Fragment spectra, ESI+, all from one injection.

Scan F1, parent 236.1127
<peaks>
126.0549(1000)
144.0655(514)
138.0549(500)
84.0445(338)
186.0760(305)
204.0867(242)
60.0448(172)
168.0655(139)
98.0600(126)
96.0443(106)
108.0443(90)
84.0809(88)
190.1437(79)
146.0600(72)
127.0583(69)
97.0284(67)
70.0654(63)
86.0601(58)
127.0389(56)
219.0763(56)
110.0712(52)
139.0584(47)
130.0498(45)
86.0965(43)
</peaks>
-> Likely Methyl 2-acetamido-2-deoxy-glucopyranoside, COC1OC(CO)C(O)C(O)C1NC(C)=O or a close isomer (C9H17NO6, [M+H]+). Class: Organooxygen compounds. Confidence 0.83. RT = 0.4 min.
Assigned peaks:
- 60.0448: C2H6NO+ (loss of C7H12O5)
- 70.0654: C4H8N+ (loss of C5H10O6)
- 84.0445: C4H6NO+ (loss of C5H12O5)
- 84.0809: C5H10N+ (loss of C4H8O6)
- 86.0601: C4H8NO+ (loss of C5H10O5)
- 86.0965: C5H12N+ (loss of C4H6O6)
- 96.0443: C5H6NO+ (loss of C4H12O5)
- 97.0284: C5H5O2+ (loss of C4H13NO4)
- 98.0600: C5H8NO+ (loss of C4H10O5)
- 108.0443: C6H6NO+ (loss of C3H12O5)
- 126.0549: C6H8NO2+ (loss of C3H10O4)
- 127.0389: C6H7O3+ (loss of C3H11NO3)
- 130.0498: C5H8NO3+ (loss of C4H10O3)
- 138.0549: C7H8NO2+ (loss of C2H10O4)
- 144.0655: C6H10NO3+ (loss of C3H8O3)
- 146.0600: C9H8NO+ (loss of H10O5)
- 168.0655: C8H10NO3+ (loss of CH8O3)
- 186.0760: C8H12NO4+ (loss of CH6O2)
- 204.0867: C8H14NO5+ (loss of CH4O)
Chance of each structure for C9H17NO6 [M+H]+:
- Methyl 2-acetamido-2-deoxy-glucopyranoside, COC1OC(CO)C(O)C(O)C1NC(C)=O 29%
- COC1OC(CO)C(O)C(NC(C)=O)C1O 4%
- COC1OC(C(O)CO)C(O)C1NC(C)=O 3%
- other 64%

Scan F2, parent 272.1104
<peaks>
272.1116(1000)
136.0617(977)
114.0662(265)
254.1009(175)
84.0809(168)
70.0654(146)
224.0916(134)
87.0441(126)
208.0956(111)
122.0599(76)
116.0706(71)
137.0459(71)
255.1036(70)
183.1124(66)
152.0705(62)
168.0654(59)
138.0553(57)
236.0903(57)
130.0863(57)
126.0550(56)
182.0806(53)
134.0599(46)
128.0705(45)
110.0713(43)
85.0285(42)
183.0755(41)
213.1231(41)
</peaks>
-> Ion formula probably C10H19NNaO6+. This ion alone may not settle the call. RT = 0.3 min

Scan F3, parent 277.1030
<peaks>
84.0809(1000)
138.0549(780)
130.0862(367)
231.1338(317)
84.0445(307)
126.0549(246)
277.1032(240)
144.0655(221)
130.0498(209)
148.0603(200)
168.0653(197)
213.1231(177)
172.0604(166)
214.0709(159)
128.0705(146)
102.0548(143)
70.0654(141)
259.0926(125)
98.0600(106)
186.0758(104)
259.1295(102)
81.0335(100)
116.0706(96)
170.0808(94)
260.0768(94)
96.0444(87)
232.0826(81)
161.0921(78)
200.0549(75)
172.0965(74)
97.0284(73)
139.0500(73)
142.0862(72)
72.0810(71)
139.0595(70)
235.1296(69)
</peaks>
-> Tentatively .gamma.-Glutamyl-L-glutamic Acid, NC(CCC(=O)NC(CCC(=O)O)C(=O)O)C(=O)O or a related isomer (C10H16N2O7, [M+H]+). Class: Carboxylic acids and derivatives. Confidence 0.69. RT = 0.3 min.
Assigned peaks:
- 70.0654: C4H8N+
- 72.0810: C4H10N+
- 81.0335: C5H5O+ (loss of C5H12N2O6)
- 84.0445: C4H6NO+ (loss of C6H11NO6)
- 84.0809: C5H10N+ (loss of C5H7NO7)
- 96.0444: C5H6NO+ (loss of C5H11NO6)
- 97.0284: C5H5O2+ (loss of C5H12N2O5)
- 98.0600: C5H8NO+ (loss of C5H9NO6)
- 102.0548: C4H8NO2+ (loss of C6H9NO5)
- 116.0706: C5H10NO2+ (loss of C5H7NO5)
- 126.0549: C6H8NO2+ (loss of C4H9NO5)
- 128.0705: C6H10NO2+ (loss of C4H7NO5)
- 130.0498: C5H8NO3+ (loss of C5H9NO4)
- 130.0862: C6H12NO2+ (loss of C4H5NO5)
- 138.0549: C7H8NO2+ (loss of C3H9NO5)
- 139.0500: C6H7N2O2+ (loss of C4H10O5)
- 142.0862: C7H12NO2+ (loss of C3H5NO5)
- 144.0655: C6H10NO3+ (loss of C4H7NO4)
- 148.0603: C5H10NO4+ (loss of C5H7NO3)
- 161.0921: C6H13N2O3+ (loss of C4H4O4)
- 168.0653: C8H10NO3+ (loss of C2H7NO4)
- 170.0808: C8H12NO3+ (loss of C2H5NO4)
- 172.0604: C7H10NO4+ (loss of C3H7NO3)
- 172.0965: C8H14NO3+ (loss of C2H3NO4)
- 186.0758: C8H12NO4+ (loss of C2H5NO3)
- 200.0549: C8H10NO5+ (loss of C2H7NO2)
- 214.0709: C9H12NO5+ (loss of CH5NO2)
- 232.0826: C9H14NO6+ (loss of CH3NO)
- 259.0926: C10H15N2O6+ (loss of H2O)
- 260.0768: C10H14NO7+ (loss of NH3)
- 277.1032: C10H17N2O7+ precursor
Chance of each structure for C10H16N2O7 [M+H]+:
- .gamma.-Glutamyl-L-glutamic Acid, NC(CCC(=O)NC(CCC(=O)O)C(=O)O)C(=O)O 36%
- Glu-glu, NC(CCC(=O)O)C(=O)NC(CCC(=O)O)C(=O)O 6%
- 2-[(4-amino-1-carboxy-4-oxobutyl)amino]pentanedioic acid, NC(=O)CCC(NC(CCC(=O)O)C(=O)O)C(=O)O 4%
- other 54%

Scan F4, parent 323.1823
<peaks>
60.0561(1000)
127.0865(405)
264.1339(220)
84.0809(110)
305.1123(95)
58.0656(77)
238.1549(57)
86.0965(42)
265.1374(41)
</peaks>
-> Low-mass fragments fit 84.0809 C5H10N+, 58.0656 C3H8N+. RT = 0.4 min

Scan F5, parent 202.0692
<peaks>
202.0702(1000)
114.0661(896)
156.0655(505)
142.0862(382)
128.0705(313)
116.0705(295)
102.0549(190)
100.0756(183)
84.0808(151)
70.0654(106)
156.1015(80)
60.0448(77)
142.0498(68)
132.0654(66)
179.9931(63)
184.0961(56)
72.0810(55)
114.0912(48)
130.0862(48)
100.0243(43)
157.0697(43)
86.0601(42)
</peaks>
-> Ion C8H12NO5+, likely [M+H]+ of C8H11NO5; structure open. Class: Carboxylic acids and derivatives. Confidence 0.74. RT = 0.3 min.
Assigned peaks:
- 60.0448: C2H6NO+ (loss of C6H6O4)
- 70.0654: C4H8N+ (loss of C4H4O5)
- 72.0810: C4H10N+ (loss of C4H2O5)
- 84.0808: C5H10N+ (loss of C3H2O5)
- 86.0601: C4H8NO+ (loss of C4H4O4)
- 100.0756: C5H10NO+ (loss of C3H2O4)
- 102.0549: C4H8NO2+ (loss of C4H4O3)
- 114.0912: C6H12NO+ (loss of C2O4)
- 128.0705: C6H10NO2+ (loss of C2H2O3)
- 130.0862: C6H12NO2+ (loss of C2O3)
- 132.0654: C5H10NO3+ (loss of C3H2O2)
- 142.0498: C6H8NO3+ (loss of C2H4O2)
- 156.0655: C7H10NO3+ (loss of CH2O2)
- 202.0702: C8H12NO5+ precursor

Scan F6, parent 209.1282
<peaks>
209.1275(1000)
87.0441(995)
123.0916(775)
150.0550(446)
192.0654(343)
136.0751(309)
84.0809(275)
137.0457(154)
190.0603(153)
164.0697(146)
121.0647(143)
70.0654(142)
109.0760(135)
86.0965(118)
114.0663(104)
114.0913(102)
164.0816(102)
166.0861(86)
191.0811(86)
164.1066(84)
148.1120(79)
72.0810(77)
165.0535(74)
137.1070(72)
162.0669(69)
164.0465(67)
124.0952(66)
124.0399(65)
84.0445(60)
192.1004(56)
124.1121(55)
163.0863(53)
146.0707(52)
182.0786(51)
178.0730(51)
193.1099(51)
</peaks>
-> Ion formula probably C11H17N2O2+. This scan alone may not settle the call. Confidence 0.76. RT = 0.4 min.
Assigned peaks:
- 70.0654: C4H8N+ (loss of C7H9NO2)
- 72.0810: C4H10N+ (loss of C7H7NO2)
- 84.0445: C4H6NO+ (loss of C7H11NO)
- 84.0809: C5H10N+ (loss of C6H7NO2)
- 86.0965: C5H12N+ (loss of C6H5NO2)
- 87.0441: C4H7O2+ (loss of C7H10N2)
- 109.0760: C6H9N2+ (loss of C5H8O2)
- 114.0913: C6H12NO+ (loss of C5H5NO)
- 121.0647: C8H9O+ (loss of C3H8N2O)
- 123.0916: C7H11N2+ (loss of C4H6O2)
- 124.0399: C6H6NO2+ (loss of C5H11N)
- 124.1121: C8H14N+ (loss of C3H3NO2)
- 136.0751: C8H10NO+ (loss of C3H7NO)
- 137.1070: C8H13N2+ (loss of C3H4O2)
- 148.1120: C10H14N+ (loss of CH3NO2)
- 150.0550: C8H8NO2+ (loss of C3H9N)
- 163.0863: C9H11N2O+ (loss of C2H6O)
- 164.0697: C9H10NO2+ (loss of C2H7N)
- 164.1066: C10H14NO+ (loss of CH3NO)
- 166.0861: C9H12NO2+ (loss of C2H5N)
- 209.1275: C11H17N2O2+ precursor

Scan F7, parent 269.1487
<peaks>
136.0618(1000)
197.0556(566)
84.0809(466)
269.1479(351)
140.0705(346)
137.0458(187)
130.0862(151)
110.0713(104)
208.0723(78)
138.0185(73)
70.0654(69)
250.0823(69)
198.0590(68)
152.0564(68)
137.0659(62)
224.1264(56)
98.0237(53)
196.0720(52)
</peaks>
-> Low-mass fragments fit 98.0237 C4H4NO2+, 84.0809 C5H10N+, 70.0654 C4H8N+. Often a marker: 84.0809 (lysine or pipecolate immonium); isomers are possible. RT = 0.4 min

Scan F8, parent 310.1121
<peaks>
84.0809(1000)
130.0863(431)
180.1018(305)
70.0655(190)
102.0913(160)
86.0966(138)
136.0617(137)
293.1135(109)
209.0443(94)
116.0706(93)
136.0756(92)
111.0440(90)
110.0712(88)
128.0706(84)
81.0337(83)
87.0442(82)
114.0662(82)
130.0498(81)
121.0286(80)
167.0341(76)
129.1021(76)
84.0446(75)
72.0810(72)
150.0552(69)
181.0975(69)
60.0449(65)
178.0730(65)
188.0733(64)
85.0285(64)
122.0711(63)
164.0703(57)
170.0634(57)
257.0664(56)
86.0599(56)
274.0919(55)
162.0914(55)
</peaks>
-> Ion C11H20NO9+, likely [M+H]+ of C11H19NO9; structure open. Confidence 0.75. RT = 0.4 min.
Assigned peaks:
- 60.0449: C2H6NO+
- 70.0655: C4H8N+
- 72.0810: C4H10N+
- 81.0337: C5H5O+
- 84.0446: C4H6NO+
- 84.0809: C5H10N+
- 85.0285: C4H5O2+
- 86.0599: C4H8NO+
- 86.0966: C5H12N+
- 87.0442: C4H7O2+
- 102.0913: C5H12NO+
- 111.0440: C6H7O2+ (loss of C5H13NO7)
- 116.0706: C5H10NO2+ (loss of C6H10O7)
- 121.0286: C7H5O2+ (loss of C4H15NO7)
- 128.0706: C6H10NO2+ (loss of C5H10O7)
- 130.0498: C5H8NO3+ (loss of C6H12O6)
- 130.0863: C6H12NO2+ (loss of C5H8O7)
- 136.0756: C8H10NO+ (loss of C3H10O8)
- 150.0552: C8H8NO2+ (loss of C3H12O7)
- 162.0914: C10H12NO+ (loss of CH8O8)
- 164.0703: C9H10NO2+ (loss of C2H10O7)
- 167.0341: C8H7O4+ (loss of C3H13NO5)
- 180.1018: C10H14NO2+ (loss of CH6O7)
- 209.0443: C10H9O5+ (loss of CH11NO4)
- 257.0664: C11H13O7+ (loss of 2 H2O + NH3)
- 274.0919: C11H16NO7+ (loss of 2 H2O)

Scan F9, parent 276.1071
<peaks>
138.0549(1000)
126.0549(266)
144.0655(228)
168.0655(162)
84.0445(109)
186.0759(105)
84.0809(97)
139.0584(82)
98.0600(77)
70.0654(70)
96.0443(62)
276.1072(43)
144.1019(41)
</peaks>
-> [M+H-H2O]+ of C11H19NO8, probably N-Acetylmuramic Acid, CC(=O)NC1C(O)OC(CO)C(O)C1OC(C)C(=O)O. Class: Organooxygen compounds. Confidence 0.75. RT = 0.4 min.
Assigned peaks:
- 70.0654: C4H8N+
- 84.0445: C4H6NO+ (loss of C7H12O6)
- 84.0809: C5H10N+ (loss of C6H8O7)
- 96.0443: C5H6NO+ (loss of C6H12O6)
- 98.0600: C5H8NO+ (loss of C6H10O6)
- 126.0549: C6H8NO2+ (loss of C5H10O5)
- 138.0549: C7H8NO2+ (loss of C4H10O5)
- 144.0655: C6H10NO3+ (loss of C5H8O4)
- 144.1019: C7H14NO2+ (loss of C4H4O5)
- 168.0655: C8H10NO3+ (loss of C3H8O4)
- 186.0759: C8H12NO4+ (loss of C3H6O3)
- 276.1072: C11H18NO7+ precursor
Chance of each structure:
- N-Acetylmuramic Acid, CC(=O)NC1C(O)OC(CO)C(O)C1OC(C)C(=O)O as [M+H-H2O]+ 75%
- CC(O)=NC1C2OCC(O2)C(O)C1OC(C)C(=O)O as [M+H]+ 13%
- other 12%

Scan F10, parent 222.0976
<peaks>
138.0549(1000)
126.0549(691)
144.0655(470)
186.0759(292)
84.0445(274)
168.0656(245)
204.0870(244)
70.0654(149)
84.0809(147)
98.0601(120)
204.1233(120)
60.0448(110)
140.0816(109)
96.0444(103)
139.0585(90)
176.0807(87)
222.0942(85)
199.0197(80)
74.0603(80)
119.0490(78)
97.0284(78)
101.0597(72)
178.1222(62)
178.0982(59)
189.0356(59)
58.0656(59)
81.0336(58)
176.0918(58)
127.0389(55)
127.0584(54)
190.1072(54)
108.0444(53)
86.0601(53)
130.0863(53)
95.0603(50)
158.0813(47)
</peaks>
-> Likely N-acetylglucosamine, CC(=O)NC1C(O)OC(CO)C(O)C1O or a close isomer (C8H15NO6, [M+H]+). Class: Organooxygen compounds. Confidence 0.73. RT = 0.3 min.
Assigned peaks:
- 58.0656: C3H8N+ (loss of C5H8O6)
- 60.0448: C2H6NO+ (loss of C6H10O5)
- 70.0654: C4H8N+ (loss of C4H8O6)
- 74.0603: C3H8NO+ (loss of C5H8O5)
- 81.0336: C5H5O+ (loss of C3H11NO5)
- 84.0445: C4H6NO+ (loss of C4H10O5)
- 84.0809: C5H10N+ (loss of C3H6O6)
- 86.0601: C4H8NO+ (loss of C4H8O5)
- 96.0444: C5H6NO+ (loss of C3H10O5)
- 97.0284: C5H5O2+ (loss of C3H11NO4)
- 98.0601: C5H8NO+ (loss of C3H8O5)
- 101.0597: C5H9O2+ (loss of C3H7NO4)
- 108.0444: C6H6NO+ (loss of C2H10O5)
- 126.0549: C6H8NO2+ (loss of C2H8O4)
- 127.0389: C6H7O3+ (loss of C2H9NO3)
- 130.0863: C6H12NO2+ (loss of C2H4O4)
- 138.0549: C7H8NO2+ (loss of CH8O4)
- 144.0655: C6H10NO3+ (loss of C2H6O3)
- 158.0813: C7H12NO3+ (loss of CH2O2 + H2O)
- 168.0656: C8H10NO3+ (loss of 3 H2O)
- 176.0918: C7H14NO4+ (loss of CH2O2)
- 186.0759: C8H12NO4+ (loss of 2 H2O)
- 204.0870: C8H14NO5+ (loss of H2O)

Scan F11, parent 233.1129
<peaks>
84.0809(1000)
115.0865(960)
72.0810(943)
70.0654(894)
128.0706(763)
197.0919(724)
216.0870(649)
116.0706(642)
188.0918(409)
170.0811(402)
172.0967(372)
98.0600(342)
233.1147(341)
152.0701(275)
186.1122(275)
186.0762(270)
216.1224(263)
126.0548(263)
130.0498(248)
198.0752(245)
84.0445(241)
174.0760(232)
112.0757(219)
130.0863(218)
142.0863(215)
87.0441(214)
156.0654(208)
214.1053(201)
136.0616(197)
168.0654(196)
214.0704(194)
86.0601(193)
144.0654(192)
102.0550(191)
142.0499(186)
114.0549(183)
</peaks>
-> [M+H]+ of C9H16N2O5; best candidate, uncertain: N2-Succinyl-ornithine, NCCCC(NC(=O)CCC(=O)O)C(=O)O. Class: Carboxylic acids and derivatives. Confidence 0.63. RT = 0.3 min.
Assigned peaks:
- 70.0654: C4H8N+ (loss of C5H9NO5)
- 72.0810: C4H10N+ (loss of C5H7NO5)
- 84.0445: C4H6NO+ (loss of C5H11NO4)
- 84.0809: C5H10N+ (loss of C4H7NO5)
- 86.0601: C4H8NO+ (loss of C5H9NO4)
- 87.0441: C4H7O2+ (loss of C5H10N2O3)
- 98.0600: C5H8NO+ (loss of C4H9NO4)
- 102.0550: C4H8NO2+ (loss of C5H9NO3)
- 112.0757: C6H10NO+ (loss of C3H7NO4)
- 114.0549: C5H8NO2+ (loss of C4H9NO3)
- 115.0865: C5H11N2O+ (loss of C4H6O4)
- 116.0706: C5H10NO2+ (loss of C4H7NO3)
- 126.0548: C6H8NO2+ (loss of C3H9NO3)
- 128.0706: C6H10NO2+ (loss of C3H7NO3)
- 130.0498: C5H8NO3+ (loss of C4H9NO2)
- 130.0863: C6H12NO2+ (loss of C3H5NO3)
- 142.0499: C6H8NO3+ (loss of C3H9NO2)
- 142.0863: C7H12NO2+ (loss of C2H5NO3)
- 144.0654: C6H10NO3+ (loss of C3H7NO2)
- 152.0701: C8H10NO2+ (loss of CH7NO3)
- 156.0654: C7H10NO3+ (loss of C2H7NO2)
- 168.0654: C8H10NO3+ (loss of CH7NO2)
- 170.0811: C8H12NO3+ (loss of CH5NO2)
- 172.0967: C8H14NO3+ (loss of CH3NO2)
- 174.0760: C7H12NO4+ (loss of C2H5NO)
- 186.0762: C8H12NO4+ (loss of CH5NO)
- 188.0918: C8H14NO4+ (loss of CH3NO)
- 197.0919: C9H13N2O3+ (loss of 2 H2O)
- 198.0752: C9H12NO4+ (loss of H2O + NH3)
- 216.0870: C9H14NO5+ (loss of NH3)
- 233.1147: C9H17N2O5+ precursor
Chance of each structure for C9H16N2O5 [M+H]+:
- N2-Succinyl-ornithine, NCCCC(NC(=O)CCC(=O)O)C(=O)O 63%
- other 37%

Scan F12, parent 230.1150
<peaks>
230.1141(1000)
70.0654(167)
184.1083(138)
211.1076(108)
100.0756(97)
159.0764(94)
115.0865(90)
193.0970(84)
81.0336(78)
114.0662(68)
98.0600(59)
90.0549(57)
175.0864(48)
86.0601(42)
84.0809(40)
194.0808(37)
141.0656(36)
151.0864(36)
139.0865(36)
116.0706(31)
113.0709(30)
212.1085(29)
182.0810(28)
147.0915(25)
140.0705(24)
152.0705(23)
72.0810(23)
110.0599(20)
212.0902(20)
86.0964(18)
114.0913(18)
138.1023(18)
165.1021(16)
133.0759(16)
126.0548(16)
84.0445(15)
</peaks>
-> Ion C9H16N3O4+, likely [M+H]+ of C9H15N3O4; structure open. Confidence 0.75. RT = 0.4 min.
Assigned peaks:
- 70.0654: C4H8N+ (loss of C5H8N2O4)
- 72.0810: C4H10N+ (loss of C5H6N2O4)
- 81.0336: C5H5O+ (loss of C4H11N3O3)
- 84.0445: C4H6NO+ (loss of C5H10N2O3)
- 84.0809: C5H10N+ (loss of C4H6N2O4)
- 86.0601: C4H8NO+ (loss of C5H8N2O3)
- 86.0964: C5H12N+ (loss of C4H4N2O4)
- 90.0549: C3H8NO2+ (loss of C6H8N2O2)
- 98.0600: C5H8NO+ (loss of C4H8N2O3)
- 100.0756: C5H10NO+ (loss of C4H6N2O3)
- 110.0599: C6H8NO+ (loss of C3H8N2O3)
- 113.0709: C5H9N2O+ (loss of C4H7NO3)
- 114.0662: C4H8N3O+ (loss of C5H8O3)
- 114.0913: C6H12NO+ (loss of C3H4N2O3)
- 115.0865: C5H11N2O+ (loss of C4H5NO3)
- 116.0706: C5H10NO2+ (loss of C4H6N2O2)
- 126.0548: C6H8NO2+ (loss of C3H8N2O2)
- 133.0759: C8H9N2+ (loss of CH7NO4)
- 138.1023: C7H12N3+ (loss of C2H4O4)
- 139.0865: C7H11N2O+ (loss of C2H5NO3)
- 140.0705: C7H10NO2+ (loss of C2H6N2O2)
- 141.0656: C6H9N2O2+ (loss of C3H7NO2)
- 151.0864: C8H11N2O+ (loss of CH5NO3)
- 152.0705: C8H10NO2+ (loss of CH6N2O2)
- 159.0764: C6H11N2O3+ (loss of C3H5NO)
- 184.1083: C8H14N3O2+ (loss of CH2O2)
- 230.1141: C9H16N3O4+ precursor

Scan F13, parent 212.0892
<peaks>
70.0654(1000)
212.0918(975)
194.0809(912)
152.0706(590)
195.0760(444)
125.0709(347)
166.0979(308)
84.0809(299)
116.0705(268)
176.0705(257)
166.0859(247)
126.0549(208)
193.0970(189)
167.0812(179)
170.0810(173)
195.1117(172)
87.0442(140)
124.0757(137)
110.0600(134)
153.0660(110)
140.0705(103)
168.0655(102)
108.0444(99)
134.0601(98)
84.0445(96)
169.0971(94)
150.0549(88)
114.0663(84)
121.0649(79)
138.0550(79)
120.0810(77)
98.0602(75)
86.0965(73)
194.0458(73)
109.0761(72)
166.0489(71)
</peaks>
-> Low-mass fragments fit 116.0705 C5H10NO2+, 109.0761 C6H9N2+, 87.0442 C4H7O2+, 86.0965 C5H12N+, 84.0809 C5H10N+, 84.0445 C4H6NO+, 70.0654 C4H8N+. Often a marker: 84.0809 (lysine or pipecolate immonium), 70.0654 (proline immonium); isomers are possible. RT = 0.4 min

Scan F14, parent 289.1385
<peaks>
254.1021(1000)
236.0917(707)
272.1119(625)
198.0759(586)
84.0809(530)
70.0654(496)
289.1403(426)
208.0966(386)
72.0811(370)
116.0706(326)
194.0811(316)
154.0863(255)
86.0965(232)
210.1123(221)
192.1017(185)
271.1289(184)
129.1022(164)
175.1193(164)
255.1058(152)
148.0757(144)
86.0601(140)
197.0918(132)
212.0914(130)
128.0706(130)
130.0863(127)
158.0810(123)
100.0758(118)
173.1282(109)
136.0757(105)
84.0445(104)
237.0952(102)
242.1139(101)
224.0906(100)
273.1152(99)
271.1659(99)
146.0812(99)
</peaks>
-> Ion C12H21N2O6+, likely [M+H]+ of C12H20N2O6; structure open. Confidence 0.73. RT = 0.4 min.
Assigned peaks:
- 70.0654: C4H8N+
- 72.0811: C4H10N+
- 84.0445: C4H6NO+
- 84.0809: C5H10N+
- 86.0601: C4H8NO+
- 86.0965: C5H12N+
- 100.0758: C5H10NO+ (loss of C7H11NO5)
- 116.0706: C5H10NO2+ (loss of C7H11NO4)
- 128.0706: C6H10NO2+ (loss of C6H11NO4)
- 129.1022: C6H13N2O+ (loss of C6H8O5)
- 130.0863: C6H12NO2+ (loss of C6H9NO4)
- 136.0757: C8H10NO+ (loss of C4H11NO5)
- 146.0812: C6H12NO3+ (loss of C6H9NO3)
- 148.0757: C9H10NO+ (loss of C3H11NO5)
- 154.0863: C8H12NO2+ (loss of C4H9NO4)
- 158.0810: C7H12NO3+ (loss of C5H9NO3)
- 173.1282: C8H17N2O2+ (loss of C4H4O4)
- 192.1017: C11H14NO2+ (loss of CH7NO4)
- 194.0811: C10H12NO3+ (loss of C2H9NO3)
- 197.0918: C9H13N2O3+ (loss of C3H8O3)
- 198.0759: C9H12NO4+ (loss of C3H9NO2)
- 208.0966: C11H14NO3+ (loss of CH7NO3)
- 210.1123: C11H16NO3+ (loss of CH5NO3)
- 212.0914: C10H14NO4+ (loss of C2H7NO2)
- 224.0906: C11H14NO4+ (loss of CH7NO2)
- 236.0917: C12H14NO4+ (loss of 2 H2O + NH3)
- 254.1021: C12H16NO5+ (loss of H2O + NH3)
- 271.1289: C12H19N2O5+ (loss of H2O)
- 272.1119: C12H18NO6+ (loss of NH3)
- 289.1403: C12H21N2O6+ precursor

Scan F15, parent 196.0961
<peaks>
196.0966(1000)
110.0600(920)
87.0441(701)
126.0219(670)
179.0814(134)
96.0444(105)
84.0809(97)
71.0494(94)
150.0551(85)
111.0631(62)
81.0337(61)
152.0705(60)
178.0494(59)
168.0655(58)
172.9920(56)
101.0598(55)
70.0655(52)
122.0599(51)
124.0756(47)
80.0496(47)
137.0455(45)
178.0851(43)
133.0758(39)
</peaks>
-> Ion C10H14NO3+, likely [M+H]+ of C10H13NO3; structure open. Confidence 0.84. RT = 0.4 min.
Assigned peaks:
- 70.0655: C4H8N+ (loss of C6H6O3)
- 71.0494: C4H7O+ (loss of C6H7NO2)
- 80.0496: C5H6N+ (loss of C5H8O3)
- 81.0337: C5H5O+ (loss of C5H9NO2)
- 84.0809: C5H10N+ (loss of C5H4O3)
- 87.0441: C4H7O2+ (loss of C6H7NO)
- 96.0444: C5H6NO+ (loss of C5H8O2)
- 101.0598: C5H9O2+ (loss of C5H5NO)
- 110.0600: C6H8NO+ (loss of C4H6O2)
- 122.0599: C7H8NO+ (loss of C3H6O2)
- 124.0756: C7H10NO+ (loss of C3H4O2)
- 150.0551: C8H8NO2+ (loss of C2H6O)
- 152.0705: C8H10NO2+ (loss of C2H4O)
- 168.0655: C8H10NO3+ (loss of C2H4)
- 178.0851: C10H12NO2+ (loss of H2O)
- 196.0966: C10H14NO3+ precursor

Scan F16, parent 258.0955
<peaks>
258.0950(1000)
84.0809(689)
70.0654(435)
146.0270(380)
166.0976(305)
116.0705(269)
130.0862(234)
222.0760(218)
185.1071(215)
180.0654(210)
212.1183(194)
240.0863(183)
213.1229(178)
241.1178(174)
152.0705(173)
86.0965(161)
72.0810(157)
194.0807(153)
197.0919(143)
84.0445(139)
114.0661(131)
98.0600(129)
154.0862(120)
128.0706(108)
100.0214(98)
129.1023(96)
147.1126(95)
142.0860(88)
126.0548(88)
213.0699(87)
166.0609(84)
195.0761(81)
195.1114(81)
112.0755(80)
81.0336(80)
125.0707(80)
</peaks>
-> Ion formula probably C9H17NNaO6+. This ion alone may not settle the call. Confidence 0.74. RT = 0.4 min.
Assigned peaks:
- 70.0654: C4H8N+ (loss of C5H9NaO6)
- 72.0810: C4H10N+ (loss of C5H7NaO6)
- 81.0336: C5H5O+ (loss of C4H12NNaO5)
- 84.0445: C4H6NO+ (loss of C5H11NaO5)
- 84.0809: C5H10N+ (loss of C4H7NaO6)
- 86.0965: C5H12N+ (loss of C4H5NaO6)
- 98.0600: C5H8NO+ (loss of C4H9NaO5)
- 112.0755: C6H10NO+ (loss of C3H7NaO5)
- 116.0705: C5H10NO2+ (loss of C4H7NaO4)
- 126.0548: C6H8NO2+ (loss of C3H9NaO4)
- 128.0706: C6H10NO2+ (loss of C3H7NaO4)
- 130.0862: C6H12NO2+ (loss of C3H5NaO4)
- 142.0860: C7H12NO2+ (loss of C2H5NaO4)
- 152.0705: C8H10NO2+ (loss of CH7NaO4)
- 154.0862: C8H12NO2+ (loss of CH5NaO4)
- 180.0654: C9H10NO3+ (loss of H7NaO3)
- 258.0950: C9H17NNaO6+ precursor

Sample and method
Source: Mus musculus
Acquired on: Q Exactive
Study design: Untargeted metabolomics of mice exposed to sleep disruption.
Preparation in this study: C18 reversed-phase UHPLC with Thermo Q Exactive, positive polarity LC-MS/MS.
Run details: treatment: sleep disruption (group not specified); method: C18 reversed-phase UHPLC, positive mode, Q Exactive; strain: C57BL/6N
Data set: ONR MouseStudy
Keywords: Sleep disruption
Accession: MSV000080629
